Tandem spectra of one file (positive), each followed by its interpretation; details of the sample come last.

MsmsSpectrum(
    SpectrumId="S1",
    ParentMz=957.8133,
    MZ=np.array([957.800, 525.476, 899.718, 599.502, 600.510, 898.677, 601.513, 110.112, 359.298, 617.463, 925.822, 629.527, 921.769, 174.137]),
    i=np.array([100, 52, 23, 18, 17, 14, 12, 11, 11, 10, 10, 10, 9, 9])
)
Best ion formula, uncertain: C59H109N2O7+. This ion alone may not settle the call. RT = 7.7 min Collision energy 20.

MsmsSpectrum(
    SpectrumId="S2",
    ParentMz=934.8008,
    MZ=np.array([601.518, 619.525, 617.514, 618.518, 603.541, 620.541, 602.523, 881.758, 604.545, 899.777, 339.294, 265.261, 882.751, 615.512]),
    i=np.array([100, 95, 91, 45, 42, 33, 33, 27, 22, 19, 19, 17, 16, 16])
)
Best ion formula, uncertain: C57H108NO8+. RT = 6.6 min Collision energy 20.
Assigned peaks: 882.751 = C56H100NO6+; 881.758 = C57H101O6+; 620.541 = C39H72O5+•; 617.514 = C39H69O5+; 604.545 = C39H72O4+•; 601.518 = C39H69O4+; 339.294 = C24H37N+•

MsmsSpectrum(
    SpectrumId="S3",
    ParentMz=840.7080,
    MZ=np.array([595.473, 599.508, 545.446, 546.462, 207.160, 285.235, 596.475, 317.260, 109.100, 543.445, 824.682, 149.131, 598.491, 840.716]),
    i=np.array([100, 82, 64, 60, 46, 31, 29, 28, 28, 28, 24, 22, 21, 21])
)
Ion formula C53H94NO6+; adduct and structure open. This scan alone may not settle the call. RT = 7.6 min Collision energy 20.

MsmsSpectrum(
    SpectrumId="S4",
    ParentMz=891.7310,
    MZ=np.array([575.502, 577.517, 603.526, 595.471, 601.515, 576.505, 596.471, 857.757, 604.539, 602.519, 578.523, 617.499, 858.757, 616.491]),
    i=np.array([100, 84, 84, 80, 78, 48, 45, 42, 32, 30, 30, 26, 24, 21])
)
Unknown. RT = 7.5 min Collision energy 20.

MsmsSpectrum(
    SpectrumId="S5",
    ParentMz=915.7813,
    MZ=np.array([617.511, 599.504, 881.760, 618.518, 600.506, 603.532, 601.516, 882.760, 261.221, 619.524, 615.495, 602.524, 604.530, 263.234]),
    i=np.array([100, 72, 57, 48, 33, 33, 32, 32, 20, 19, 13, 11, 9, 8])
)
Ion formula C57H104NO7+; adduct and structure open. What was isolated is the M+1 isotope of that ion. RT = 7.3 min Collision energy 20.

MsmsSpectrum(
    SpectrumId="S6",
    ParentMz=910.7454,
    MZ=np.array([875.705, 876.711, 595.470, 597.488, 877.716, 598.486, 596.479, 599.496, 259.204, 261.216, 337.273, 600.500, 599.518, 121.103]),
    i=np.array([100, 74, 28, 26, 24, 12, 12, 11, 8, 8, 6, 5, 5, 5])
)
Best ion formula, uncertain: C57H100NO7+. RT = 6.4 min Collision energy 20.
Assigned peaks: 876.711 = C56H94NO6+; 598.486 = C38H64NO4+; 597.488 = C39H65O4+; 596.479 = C39H64O4+•; 595.470 = C39H63O4+; 337.273 = C21H37O3+; 259.204 = C18H27O+

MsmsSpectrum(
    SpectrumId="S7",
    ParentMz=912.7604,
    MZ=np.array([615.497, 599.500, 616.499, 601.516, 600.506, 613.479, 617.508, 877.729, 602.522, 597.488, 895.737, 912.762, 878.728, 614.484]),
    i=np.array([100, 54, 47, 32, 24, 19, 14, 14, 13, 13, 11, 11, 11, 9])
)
Best ion formula, uncertain: C57H102NO7+. RT = 7.2 min Collision energy 20.
Assigned peaks: 912.762 = C57H102NO7+ precursor; 895.737 = C57H99O7+; 878.728 = C56H96NO6+; 877.729 = C57H97O6+; 615.497 = C39H67O5+; 613.479 = C39H65O5+; 601.516 = C39H69O4+; 599.500 = C39H67O4+; 597.488 = C39H65O4+

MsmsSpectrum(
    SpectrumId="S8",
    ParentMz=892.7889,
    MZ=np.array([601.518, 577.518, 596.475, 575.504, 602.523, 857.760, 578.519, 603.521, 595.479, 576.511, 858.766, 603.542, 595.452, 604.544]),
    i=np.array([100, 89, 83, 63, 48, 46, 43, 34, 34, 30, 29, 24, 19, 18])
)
Ion formula C55H106NO7+; adduct and structure open. RT = 7.4 min Collision energy 20.
Assigned peaks: 858.766 = C55H102O6+•; 857.760 = C55H101O6+; 604.544 = C39H72O4+•; 603.521 = C35H71O7+; 595.479 = C35H65NO6+•; 577.518 = C37H69O4+; 576.511 = C37H68O4+•; 575.504 = C37H67O4+

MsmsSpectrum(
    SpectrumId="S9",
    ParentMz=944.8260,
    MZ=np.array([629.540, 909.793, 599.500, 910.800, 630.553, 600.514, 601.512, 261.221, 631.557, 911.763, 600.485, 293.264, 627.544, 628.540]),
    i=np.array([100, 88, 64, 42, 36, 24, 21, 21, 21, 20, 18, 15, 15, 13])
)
Ion formula C59H110NO7+; adduct and structure open. This scan alone may not settle the call. RT = 7.4 min Collision energy 20.
Assigned peaks: 910.800 = C59H106O6+•; 909.793 = C59H105O6+; 631.557 = C40H73NO4+•; 629.540 = C40H71NO4+•; 628.540 = C41H72O4+•; 600.514 = C39H68O4+•; 600.485 = C34H66NO7+; 599.500 = C39H67O4+; 261.221 = C18H29O+

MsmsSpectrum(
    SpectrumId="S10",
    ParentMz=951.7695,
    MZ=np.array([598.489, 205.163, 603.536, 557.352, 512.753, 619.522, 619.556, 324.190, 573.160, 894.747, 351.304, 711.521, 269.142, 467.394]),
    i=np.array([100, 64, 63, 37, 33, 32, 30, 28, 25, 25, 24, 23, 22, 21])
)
Best ion formula, uncertain: C59H103N2O7+. This ion alone may not settle the call. RT = 6.9 min Collision energy 20.
Assigned peaks: 894.747 = C56H98N2O6+•; 711.521 = C44H71O7+; 619.556 = C42H71N2O+; 603.536 = C39H71O4+; 351.304 = C26H39+; 269.142 = C17H19NO2+•

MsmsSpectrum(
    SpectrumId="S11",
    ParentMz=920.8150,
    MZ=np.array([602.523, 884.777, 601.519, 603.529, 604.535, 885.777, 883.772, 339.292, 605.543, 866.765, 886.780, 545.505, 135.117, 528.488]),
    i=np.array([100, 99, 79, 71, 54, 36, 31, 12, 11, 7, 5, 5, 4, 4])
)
Best ion formula, uncertain: C57H108NO7+. What was isolated is the M+2 isotope of that ion. RT = 7.5 min Collision energy 20.

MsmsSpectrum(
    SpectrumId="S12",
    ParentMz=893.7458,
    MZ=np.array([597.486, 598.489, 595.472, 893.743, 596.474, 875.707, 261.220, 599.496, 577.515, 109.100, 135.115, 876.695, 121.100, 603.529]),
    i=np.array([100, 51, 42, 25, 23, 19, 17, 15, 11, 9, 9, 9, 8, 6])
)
Best ion formula, uncertain: C58H99O6+. RT = 7.6 min Collision energy 20.

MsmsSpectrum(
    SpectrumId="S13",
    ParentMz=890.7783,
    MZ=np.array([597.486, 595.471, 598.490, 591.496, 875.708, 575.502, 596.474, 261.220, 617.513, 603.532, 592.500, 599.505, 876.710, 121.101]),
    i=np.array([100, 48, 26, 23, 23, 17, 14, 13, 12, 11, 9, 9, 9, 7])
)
Ion formula C55H104NO7+; adduct and structure open. Much of the strong signal is not assigned to this ion. RT = 7.6 min Collision energy 20.

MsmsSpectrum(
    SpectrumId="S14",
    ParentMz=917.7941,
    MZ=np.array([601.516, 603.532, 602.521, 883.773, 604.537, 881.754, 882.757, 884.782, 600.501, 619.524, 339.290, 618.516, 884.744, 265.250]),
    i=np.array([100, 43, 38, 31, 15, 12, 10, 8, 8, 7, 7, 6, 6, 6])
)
Best ion formula, uncertain: C57H106NO7+. RT = 7.4 min Collision energy 20.

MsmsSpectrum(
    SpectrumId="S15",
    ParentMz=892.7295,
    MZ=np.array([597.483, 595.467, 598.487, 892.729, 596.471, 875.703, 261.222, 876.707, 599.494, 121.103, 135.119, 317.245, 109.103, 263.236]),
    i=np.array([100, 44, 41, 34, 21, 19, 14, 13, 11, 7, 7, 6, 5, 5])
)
Ion formula C57H98NO6+; adduct and structure open. This scan alone may not settle the call. RT = 7.7 min Collision energy 20.

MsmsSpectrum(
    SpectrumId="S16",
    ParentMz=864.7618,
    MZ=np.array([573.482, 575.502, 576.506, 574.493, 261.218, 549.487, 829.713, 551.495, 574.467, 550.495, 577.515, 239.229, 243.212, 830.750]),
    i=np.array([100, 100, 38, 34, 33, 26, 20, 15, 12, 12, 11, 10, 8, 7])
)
Best ion formula, uncertain: C53H102NO7+. This scan alone may not settle the call. RT = 7.1 min Collision energy 20.

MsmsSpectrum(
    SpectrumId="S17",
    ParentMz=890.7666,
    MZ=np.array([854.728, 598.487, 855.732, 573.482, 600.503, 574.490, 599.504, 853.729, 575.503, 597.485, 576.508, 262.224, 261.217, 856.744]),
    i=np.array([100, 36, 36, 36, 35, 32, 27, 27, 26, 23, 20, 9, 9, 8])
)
Ion formula C55H102NO7+; adduct and structure open. What was isolated is the M+2 isotope of that ion. RT = 6.9 min Collision energy 20.

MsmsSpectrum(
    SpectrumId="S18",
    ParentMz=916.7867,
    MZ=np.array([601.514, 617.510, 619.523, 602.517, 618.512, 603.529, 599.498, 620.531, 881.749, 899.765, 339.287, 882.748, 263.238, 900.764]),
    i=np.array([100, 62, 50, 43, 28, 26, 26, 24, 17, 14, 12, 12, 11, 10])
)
Ion formula C57H106NO7+; adduct and structure open. RT = 7.7 min Collision energy 20.

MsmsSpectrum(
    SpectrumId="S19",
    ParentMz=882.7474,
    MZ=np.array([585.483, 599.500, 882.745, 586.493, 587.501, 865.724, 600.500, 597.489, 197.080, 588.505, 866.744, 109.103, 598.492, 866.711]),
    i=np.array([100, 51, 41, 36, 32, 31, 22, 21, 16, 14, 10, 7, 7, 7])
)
Ion formula C56H100NO6+; adduct and structure open. RT = 8.1 min Collision energy 20.
Assigned peaks: 882.745 = C56H100NO6+ precursor; 865.724 = C56H97O6+; 600.500 = C38H66NO4+; 599.500 = C39H67O4+; 597.489 = C39H65O4+; 587.501 = C38H67O4+; 586.493 = C38H66O4+•; 197.080 = C10H13O4+

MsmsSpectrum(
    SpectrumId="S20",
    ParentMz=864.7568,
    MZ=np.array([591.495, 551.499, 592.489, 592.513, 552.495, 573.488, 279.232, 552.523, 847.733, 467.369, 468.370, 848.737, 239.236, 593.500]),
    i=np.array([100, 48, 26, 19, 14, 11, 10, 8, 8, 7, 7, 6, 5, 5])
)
Ion C53H102NO7+, likely [M+NH4]+ of C53H98O7; structure open. Likely class: Glycerolipids. This scan alone may not settle the call. RT = 7.7 min Collision energy 20.
Assigned peaks: 848.737 = C52H98NO7+; 847.733 = C53H99O7+; 592.513 = C33H70NO7+; 591.495 = C37H67O5+; 468.370 = C27H50NO5+; 467.369 = C35H47+; 279.232 = C18H31O2+; 239.236 = C16H31O+

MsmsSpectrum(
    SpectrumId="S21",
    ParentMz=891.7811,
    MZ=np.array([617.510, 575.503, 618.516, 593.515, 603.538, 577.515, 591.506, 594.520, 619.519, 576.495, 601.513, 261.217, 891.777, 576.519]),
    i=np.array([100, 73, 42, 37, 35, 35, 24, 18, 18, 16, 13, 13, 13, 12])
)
Ion formula C55H104NO7+; adduct and structure open. What was isolated is the M+1 isotope of that ion. RT = 7.5 min Collision energy 20.

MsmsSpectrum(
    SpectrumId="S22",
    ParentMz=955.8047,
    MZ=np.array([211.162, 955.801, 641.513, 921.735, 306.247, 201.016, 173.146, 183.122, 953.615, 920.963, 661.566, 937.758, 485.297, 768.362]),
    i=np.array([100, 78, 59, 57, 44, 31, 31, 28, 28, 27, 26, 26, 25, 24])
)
Ion formula C59H107N2O7+; adduct and structure open. This ion alone may not settle the call. RT = 6.8 min Collision energy 20.

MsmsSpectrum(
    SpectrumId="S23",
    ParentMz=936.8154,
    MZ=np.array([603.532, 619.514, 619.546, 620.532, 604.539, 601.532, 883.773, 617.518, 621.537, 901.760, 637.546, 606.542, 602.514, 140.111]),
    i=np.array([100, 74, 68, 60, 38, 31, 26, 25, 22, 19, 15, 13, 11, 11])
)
Best ion formula, uncertain: C57H110NO8+. This scan alone may not settle the call. RT = 6.9 min Collision energy 20.

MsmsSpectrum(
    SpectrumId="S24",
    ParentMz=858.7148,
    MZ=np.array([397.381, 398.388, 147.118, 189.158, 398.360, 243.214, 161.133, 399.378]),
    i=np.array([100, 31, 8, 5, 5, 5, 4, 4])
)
[M+NH4]+ of C53H92O7; probably Sitoindoside II, CCCCCCCCC=CCCCCCCCC(=O)OCC1OC(OC2CCC3(C)C(=CCC4C3CCC3(C)C(C(C)CCC(CC)C(C)C)CCC43)C2)C(O)C(O)C1O or a near isomer. Likely class: Steroids and steroid derivatives. This scan alone may not settle the call. RT = 6.5 min Collision energy 20.
Assigned peaks: 397.381 = C29H49+; 161.133 = C12H17+; 147.118 = C11H15+
Structure candidates for C53H92O7 [M+NH4]+, most likely first: Sitoindoside II, CCCCCCCCC=CCCCCCCCC(=O)OCC1OC(OC2CCC3(C)C(=CCC4C3CCC3(C)C(C(C)CCC(CC)C(C)C)CCC43)C2)C(O)C(O)C1O 0.38; CCCCCCCCCC=CCCCCCCCC(=O)OCC1OC(OC2CCC3(C)C(=CCC4C3CCC3(C)C(C(C)CCC(C)C(C)C)CCC43)C2)C(O)C(O)C1O 0.05; CCCCCCCCCCCCCCCCCCC(=O)OCC1OC(OC2CCC3(C)C(=CCC4C3CCC3(C)C(C(C)C=CC(C)C(C)C)CCC43)C2)C(O)C(O)C1O 0.04; not listed 0.53

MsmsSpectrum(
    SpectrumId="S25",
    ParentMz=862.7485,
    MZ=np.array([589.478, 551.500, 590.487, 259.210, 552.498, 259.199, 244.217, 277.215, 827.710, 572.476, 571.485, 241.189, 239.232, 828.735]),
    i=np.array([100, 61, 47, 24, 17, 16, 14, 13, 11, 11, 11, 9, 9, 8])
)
Best ion formula, uncertain: C53H100NO7+. This scan alone may not settle the call. RT = 7.4 min Collision energy 20.

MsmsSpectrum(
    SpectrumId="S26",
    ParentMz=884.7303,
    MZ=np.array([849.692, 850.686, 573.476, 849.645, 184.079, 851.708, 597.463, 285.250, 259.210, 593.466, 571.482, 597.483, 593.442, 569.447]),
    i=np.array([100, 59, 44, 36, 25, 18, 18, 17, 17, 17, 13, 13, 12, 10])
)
Ion formula C55H98NO7+; adduct and structure open. Likely class: Glycerolipids. This scan alone may not settle the call. RT = 6.4 min Collision energy 20.
Assigned peaks: 849.692 = C55H93O6+; 597.463 = C34H63NO7+•; 593.466 = C35H63NO6+•; 593.442 = C35H61O7+; 569.447 = C36H59NO4+•

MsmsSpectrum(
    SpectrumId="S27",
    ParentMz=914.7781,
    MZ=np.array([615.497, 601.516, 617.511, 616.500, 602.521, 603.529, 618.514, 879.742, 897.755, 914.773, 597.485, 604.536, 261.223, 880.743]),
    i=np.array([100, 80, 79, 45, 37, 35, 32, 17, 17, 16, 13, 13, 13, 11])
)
Best ion formula, uncertain: C57H104NO7+. RT = 7.5 min Collision energy 20.
Assigned peaks: 914.773 = C57H104NO7+ precursor; 897.755 = C57H101O7+; 880.743 = C56H98NO6+; 879.742 = C57H99O6+; 617.511 = C39H69O5+; 615.497 = C39H67O5+; 601.516 = C39H69O4+; 597.485 = C39H65O4+; 261.223 = C18H29O+

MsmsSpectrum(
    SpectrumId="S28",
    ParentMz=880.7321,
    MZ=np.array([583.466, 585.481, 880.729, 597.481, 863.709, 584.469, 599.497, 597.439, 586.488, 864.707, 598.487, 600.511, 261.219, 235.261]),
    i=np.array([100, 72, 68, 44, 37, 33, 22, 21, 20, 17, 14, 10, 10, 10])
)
Neutral losses: NH3 to 863.709. RT = 7.8 min Collision energy 20.

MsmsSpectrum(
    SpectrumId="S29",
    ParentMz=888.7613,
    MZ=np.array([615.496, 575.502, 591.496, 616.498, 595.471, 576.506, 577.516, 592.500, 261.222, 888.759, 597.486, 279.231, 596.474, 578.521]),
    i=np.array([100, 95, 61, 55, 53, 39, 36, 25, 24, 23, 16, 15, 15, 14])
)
Best ion formula, uncertain: C55H102NO7+. RT = 7.4 min Collision energy 20.
Assigned peaks: 888.759 = C55H102NO7+ precursor; 615.496 = C39H67O5+; 591.496 = C37H67O5+; 577.516 = C37H69O4+; 575.502 = C37H67O4+; 279.231 = C18H31O2+; 261.222 = C18H29O+

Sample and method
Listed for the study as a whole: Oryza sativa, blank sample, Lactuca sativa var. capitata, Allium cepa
Instrument: Waters Xevo G2 Q-Tof
Run details: cultivar: Enrei; organism: Glycine max; tissue: seed
Dataset: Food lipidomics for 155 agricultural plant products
